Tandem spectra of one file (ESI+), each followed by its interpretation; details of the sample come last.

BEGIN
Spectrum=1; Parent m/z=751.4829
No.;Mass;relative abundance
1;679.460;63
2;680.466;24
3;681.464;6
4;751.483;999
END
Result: Tentative composition C36H72NaO14+. This ion alone may not settle the call. Eluted at 6.3 min.
Assigned peaks: 679.460: C33H68NaO12+; 751.483: precursor

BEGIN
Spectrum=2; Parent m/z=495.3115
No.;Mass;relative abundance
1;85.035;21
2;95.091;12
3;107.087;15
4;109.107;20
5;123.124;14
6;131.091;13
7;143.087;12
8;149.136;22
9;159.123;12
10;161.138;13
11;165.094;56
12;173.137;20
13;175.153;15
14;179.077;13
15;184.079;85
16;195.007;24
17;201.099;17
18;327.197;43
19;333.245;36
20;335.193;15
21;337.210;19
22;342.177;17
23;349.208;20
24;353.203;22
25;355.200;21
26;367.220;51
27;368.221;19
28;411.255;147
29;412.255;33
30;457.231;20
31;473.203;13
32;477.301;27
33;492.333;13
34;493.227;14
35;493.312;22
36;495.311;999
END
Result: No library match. Formula: undetermined. Precursor loses H2O to 477.301. Low-mass fragments fit 143.087 C11H11+, 107.087 C8H11+. Eluted at 6.4 min.

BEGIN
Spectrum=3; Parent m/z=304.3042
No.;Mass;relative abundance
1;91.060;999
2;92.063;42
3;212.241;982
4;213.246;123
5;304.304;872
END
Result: Tentative composition C21H38N+. A better scan would help confirm this. Much of the strong signal is not assigned to this ion. Eluted at 6.4 min.

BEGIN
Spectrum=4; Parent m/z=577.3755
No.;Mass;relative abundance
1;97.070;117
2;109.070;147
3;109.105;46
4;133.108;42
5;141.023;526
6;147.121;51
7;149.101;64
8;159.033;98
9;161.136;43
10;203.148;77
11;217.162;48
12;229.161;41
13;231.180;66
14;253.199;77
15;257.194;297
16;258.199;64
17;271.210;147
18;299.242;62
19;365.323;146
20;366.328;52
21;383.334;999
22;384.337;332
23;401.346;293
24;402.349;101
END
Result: Likely formula C33H52O8 ([M+H]+, ion C33H53O8+). Eluted at 6.5 min.
Assigned peaks: 229.161: C16H21O+; 257.194: C18H25O+; 299.242: C21H31O+; 365.323: C27H41+; 383.334: C27H43O+; 401.346: C27H45O2+

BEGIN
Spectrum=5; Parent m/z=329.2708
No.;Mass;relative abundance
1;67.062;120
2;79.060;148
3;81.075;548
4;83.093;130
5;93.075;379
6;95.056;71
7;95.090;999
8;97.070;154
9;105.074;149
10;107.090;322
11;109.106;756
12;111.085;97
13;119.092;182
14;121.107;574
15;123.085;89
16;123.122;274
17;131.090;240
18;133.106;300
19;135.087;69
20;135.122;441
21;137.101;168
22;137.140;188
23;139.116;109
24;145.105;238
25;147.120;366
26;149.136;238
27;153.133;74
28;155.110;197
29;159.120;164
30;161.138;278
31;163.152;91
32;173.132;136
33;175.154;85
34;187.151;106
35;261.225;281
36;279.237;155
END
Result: Ion formula C19H37O4+; adduct and structure open. Much of the strong signal is not assigned to this ion. Eluted at 6.6 min.

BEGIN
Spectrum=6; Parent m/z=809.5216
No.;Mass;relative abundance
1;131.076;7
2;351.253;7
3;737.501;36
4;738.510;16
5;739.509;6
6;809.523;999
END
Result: Tentative composition C39H78NaO15+. This ion alone may not settle the call. Eluted at 6.6 min.
Assigned peaks: 737.501: C36H74NaO13+; 809.523: precursor

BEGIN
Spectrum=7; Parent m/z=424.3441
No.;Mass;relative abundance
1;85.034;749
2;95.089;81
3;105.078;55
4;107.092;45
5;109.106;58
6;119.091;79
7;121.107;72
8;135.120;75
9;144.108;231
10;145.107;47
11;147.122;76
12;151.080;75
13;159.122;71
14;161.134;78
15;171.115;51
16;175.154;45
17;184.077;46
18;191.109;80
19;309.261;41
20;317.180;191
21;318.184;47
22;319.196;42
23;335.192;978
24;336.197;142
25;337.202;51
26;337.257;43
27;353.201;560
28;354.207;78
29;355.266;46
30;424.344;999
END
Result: Tentative composition C25H46NO4+. Much of the strong signal is not assigned to this ion. Eluted at 6.7 min.

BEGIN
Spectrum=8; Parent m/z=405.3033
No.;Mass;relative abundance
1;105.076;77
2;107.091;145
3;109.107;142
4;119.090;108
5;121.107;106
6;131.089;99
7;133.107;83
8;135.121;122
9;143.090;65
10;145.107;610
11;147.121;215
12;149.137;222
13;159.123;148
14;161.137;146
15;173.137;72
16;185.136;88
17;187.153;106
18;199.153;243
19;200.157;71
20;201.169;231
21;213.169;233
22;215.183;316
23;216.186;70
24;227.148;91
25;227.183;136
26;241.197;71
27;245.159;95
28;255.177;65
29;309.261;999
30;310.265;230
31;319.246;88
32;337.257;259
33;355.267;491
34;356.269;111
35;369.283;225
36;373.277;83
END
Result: Ion formula C25H41O4+; adduct and structure open. A better scan would help confirm this. Much of the strong signal is not assigned to this ion. Eluted at 6.7 min.

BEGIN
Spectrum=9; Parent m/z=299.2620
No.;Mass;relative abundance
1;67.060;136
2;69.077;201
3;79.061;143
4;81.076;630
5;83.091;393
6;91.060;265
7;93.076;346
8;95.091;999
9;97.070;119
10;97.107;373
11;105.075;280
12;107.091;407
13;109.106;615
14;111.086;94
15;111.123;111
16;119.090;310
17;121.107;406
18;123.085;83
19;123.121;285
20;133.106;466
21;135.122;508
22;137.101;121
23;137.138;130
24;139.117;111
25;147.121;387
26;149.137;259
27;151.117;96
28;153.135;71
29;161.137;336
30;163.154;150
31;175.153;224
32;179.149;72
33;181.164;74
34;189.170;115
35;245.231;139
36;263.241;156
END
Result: Ion formula C18H35O3+; adduct and structure open. A better scan would help confirm this. Much of the strong signal is not assigned to this ion. Eluted at 6.8 min.

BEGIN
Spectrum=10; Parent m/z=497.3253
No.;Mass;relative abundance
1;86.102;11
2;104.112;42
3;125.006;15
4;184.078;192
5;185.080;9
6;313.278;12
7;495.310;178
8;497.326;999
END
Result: Tentative composition C29H46NaO5+. A better scan would help confirm this. Eluted at 6.9 min.

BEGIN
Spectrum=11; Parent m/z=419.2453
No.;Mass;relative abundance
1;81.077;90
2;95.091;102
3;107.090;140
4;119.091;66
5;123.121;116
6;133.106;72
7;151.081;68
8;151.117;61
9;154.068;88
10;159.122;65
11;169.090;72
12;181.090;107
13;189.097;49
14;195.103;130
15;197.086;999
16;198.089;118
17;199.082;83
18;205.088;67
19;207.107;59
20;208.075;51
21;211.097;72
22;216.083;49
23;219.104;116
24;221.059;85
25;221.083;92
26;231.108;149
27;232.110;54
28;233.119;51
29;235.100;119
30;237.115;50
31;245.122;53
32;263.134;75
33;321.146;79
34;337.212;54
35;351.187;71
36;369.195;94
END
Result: Tentative composition C24H35O6+. A better scan would help confirm this. Much of the strong signal is not assigned to this ion. Eluted at 7.0 min.

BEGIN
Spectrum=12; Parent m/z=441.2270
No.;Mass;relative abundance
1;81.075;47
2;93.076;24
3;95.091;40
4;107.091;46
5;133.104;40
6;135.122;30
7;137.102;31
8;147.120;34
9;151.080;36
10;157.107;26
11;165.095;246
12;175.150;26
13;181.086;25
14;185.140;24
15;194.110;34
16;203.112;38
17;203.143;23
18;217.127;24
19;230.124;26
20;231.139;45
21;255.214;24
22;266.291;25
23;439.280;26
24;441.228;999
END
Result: Ion formula C24H34NaO6+; adduct and structure open. A better scan would help confirm this. Eluted at 7.0 min.

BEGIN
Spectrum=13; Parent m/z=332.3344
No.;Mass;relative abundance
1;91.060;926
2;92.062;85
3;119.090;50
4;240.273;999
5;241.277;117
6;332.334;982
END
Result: Ion formula C23H42N+; adduct and structure open. A better scan would help confirm this. Much of the strong signal is not assigned to this ion. Eluted at 7.1 min.

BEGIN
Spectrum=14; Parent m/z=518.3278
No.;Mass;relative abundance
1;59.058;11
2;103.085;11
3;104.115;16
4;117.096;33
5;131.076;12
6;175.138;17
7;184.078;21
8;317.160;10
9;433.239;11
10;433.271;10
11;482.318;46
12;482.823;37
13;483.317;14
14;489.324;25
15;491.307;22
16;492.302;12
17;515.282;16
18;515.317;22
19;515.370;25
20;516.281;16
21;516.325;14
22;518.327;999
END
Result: Tentative composition C26H49NO7P+. A better scan would help confirm this. Eluted at 7.1 min.

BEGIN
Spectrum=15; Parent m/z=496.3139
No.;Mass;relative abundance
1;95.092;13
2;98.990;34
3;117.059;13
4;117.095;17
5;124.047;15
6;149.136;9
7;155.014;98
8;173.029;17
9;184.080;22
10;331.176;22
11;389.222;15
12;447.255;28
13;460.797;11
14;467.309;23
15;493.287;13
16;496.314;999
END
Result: Tentative composition C24H48O8P+. What was isolated is the M+1 isotope of that ion. Eluted at 7.2 min.

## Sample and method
Species: Mus musculus
Acquired on: impact
Study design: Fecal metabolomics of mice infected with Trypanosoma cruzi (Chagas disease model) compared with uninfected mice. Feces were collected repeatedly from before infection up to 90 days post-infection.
Infection phase: post
Extract: 50% methanol
Treatment: uninfected control
Time: day 14 post-infection
Material: feces
Method: LC-MS C18 positive ESI, maXis Impact
Health: healthy
Latitude and longitude as deposited: 32.84 N, 117.26 W
